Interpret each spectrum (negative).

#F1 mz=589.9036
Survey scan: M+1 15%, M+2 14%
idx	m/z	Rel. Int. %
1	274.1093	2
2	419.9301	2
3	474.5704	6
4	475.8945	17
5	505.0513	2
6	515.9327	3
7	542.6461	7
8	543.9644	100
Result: Reads as inorganic or metal-containing ion. RT = 9.5 min Energy setting: 35.

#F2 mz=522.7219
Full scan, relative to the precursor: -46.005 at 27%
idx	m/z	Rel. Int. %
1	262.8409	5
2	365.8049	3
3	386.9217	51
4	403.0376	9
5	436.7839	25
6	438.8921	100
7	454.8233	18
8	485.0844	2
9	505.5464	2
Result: Reads as inorganic or metal-containing ion. RT = 10.8 min Energy setting: 35.

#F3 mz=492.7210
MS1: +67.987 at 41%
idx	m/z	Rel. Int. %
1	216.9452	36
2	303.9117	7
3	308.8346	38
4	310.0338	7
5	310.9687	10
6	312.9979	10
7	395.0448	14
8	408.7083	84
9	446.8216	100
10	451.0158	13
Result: Reads as inorganic or metal-containing ion. RT = 11.0 min Energy setting: 35.

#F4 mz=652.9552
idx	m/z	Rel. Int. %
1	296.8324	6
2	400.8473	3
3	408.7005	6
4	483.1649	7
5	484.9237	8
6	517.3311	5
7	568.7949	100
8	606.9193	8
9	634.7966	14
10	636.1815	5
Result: Reads as inorganic or metal-containing ion. RT = 11.5 min Energy setting: 35.

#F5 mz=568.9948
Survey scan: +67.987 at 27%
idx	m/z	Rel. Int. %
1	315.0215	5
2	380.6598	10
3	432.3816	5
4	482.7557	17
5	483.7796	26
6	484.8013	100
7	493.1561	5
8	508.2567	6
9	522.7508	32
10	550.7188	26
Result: Reads as inorganic or metal-containing ion. RT = 11.5 min Energy setting: 35.

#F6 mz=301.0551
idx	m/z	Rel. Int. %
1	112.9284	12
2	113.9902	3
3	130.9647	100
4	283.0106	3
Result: Reads as inorganic or metal-containing ion. RT = 11.5 min Energy setting: 35.

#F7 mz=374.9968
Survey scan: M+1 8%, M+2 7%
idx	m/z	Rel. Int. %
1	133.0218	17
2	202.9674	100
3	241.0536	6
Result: Reads as inorganic or metal-containing ion. RT = 14.2 min Energy setting: 35.

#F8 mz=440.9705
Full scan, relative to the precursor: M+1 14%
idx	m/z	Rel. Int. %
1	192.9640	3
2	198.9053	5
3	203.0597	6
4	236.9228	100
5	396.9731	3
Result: Reads as inorganic or metal-containing ion. RT = 14.4 min Energy setting: 35.

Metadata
Listed for the study as a whole: Petroselinum crispum, blank sample
MS platform: LTQ-FT (Thermo Fisher Scientific)
Run details: cultivar: Paramount; treatment: cultivation shelf grown; tissue: root; organism: Petroselinum crispum
Dataset: LC-MS analysis of parsley
